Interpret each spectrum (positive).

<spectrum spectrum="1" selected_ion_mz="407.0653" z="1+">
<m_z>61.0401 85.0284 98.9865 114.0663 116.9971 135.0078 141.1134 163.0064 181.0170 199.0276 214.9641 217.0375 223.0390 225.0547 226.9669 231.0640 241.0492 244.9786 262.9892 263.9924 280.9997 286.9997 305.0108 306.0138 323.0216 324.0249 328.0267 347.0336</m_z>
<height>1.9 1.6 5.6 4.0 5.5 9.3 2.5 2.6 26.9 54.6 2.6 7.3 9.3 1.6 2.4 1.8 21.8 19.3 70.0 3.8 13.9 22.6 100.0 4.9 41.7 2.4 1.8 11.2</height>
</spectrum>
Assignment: Candidate ion formulas, none certain: C16H15N4O7S+ 0.42. Eluted at 104 s.

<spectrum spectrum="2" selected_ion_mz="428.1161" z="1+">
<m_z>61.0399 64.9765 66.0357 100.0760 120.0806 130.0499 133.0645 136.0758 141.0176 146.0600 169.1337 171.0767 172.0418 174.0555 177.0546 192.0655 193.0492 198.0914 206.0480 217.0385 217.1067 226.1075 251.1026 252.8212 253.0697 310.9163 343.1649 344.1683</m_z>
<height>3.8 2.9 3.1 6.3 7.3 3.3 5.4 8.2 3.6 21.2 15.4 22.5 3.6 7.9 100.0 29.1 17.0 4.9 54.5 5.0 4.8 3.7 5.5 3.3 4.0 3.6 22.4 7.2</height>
<annotation>"" "" "" "C5H10NO+" "C8H10N+" "" "C9H9O+" "C8H10NO+" "" "C9H8NO+" "" "" "" "C10H8NO2+" "C10H9O3+" "C10H10NO3+" "C10H9O4+" "C13H12NO+" "" "" "C10H17O5+" "" "" "" "C12H13O6+ (C4H10NNaO5 lost)" "" "" ""</annotation>
</spectrum>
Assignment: Tentative composition C16H23NNaO11+. Another ion of the same compound would help confirm this. Eluted at 104 s.

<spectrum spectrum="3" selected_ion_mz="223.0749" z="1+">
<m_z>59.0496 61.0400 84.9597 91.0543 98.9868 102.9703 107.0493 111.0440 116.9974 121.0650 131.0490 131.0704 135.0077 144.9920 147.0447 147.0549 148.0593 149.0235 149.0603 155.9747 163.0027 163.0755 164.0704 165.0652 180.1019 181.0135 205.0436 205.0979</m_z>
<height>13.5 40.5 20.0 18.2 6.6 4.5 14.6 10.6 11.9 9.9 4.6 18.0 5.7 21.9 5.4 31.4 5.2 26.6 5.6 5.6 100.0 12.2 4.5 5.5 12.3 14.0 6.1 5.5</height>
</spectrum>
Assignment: Tentative composition C7H15N2O4S+. This scan alone may not settle the call. Some main peaks are unassigned, so the spectrum may be mixed. Eluted at 104 s.

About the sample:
Sample origin: Homo sapiens
MS platform: Q Exactive
Study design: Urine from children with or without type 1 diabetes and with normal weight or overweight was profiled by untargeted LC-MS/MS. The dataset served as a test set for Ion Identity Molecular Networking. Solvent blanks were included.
Method: C18 RP-UHPLC, positive mode, Q Exactive
Material: urine
Dataset: IIN - Seed Urine Data
MassIVE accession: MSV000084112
